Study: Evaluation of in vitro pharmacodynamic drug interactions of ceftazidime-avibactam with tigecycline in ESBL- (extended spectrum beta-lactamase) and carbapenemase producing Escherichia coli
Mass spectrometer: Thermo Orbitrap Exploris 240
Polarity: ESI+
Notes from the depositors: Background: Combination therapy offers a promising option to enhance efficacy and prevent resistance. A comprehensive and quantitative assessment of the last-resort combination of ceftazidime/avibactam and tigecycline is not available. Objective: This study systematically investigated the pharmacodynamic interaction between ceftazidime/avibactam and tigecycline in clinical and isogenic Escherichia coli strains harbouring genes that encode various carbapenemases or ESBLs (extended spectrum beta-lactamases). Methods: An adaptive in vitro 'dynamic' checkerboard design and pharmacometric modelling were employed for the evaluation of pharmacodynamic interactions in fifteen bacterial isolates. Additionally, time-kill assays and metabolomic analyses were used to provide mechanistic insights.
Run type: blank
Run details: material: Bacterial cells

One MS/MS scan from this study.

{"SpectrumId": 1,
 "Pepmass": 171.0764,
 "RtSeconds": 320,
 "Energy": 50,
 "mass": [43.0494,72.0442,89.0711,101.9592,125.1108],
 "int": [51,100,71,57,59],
 "ann": ["","C3H6NO+ (C4H5NO2 lost)","C3H9N2O+ (C4H2O2 lost)","",""]}
Annotation: Tentative composition C7H11N2O3+. This ion alone may not settle the call. The spectrum may be mixed.
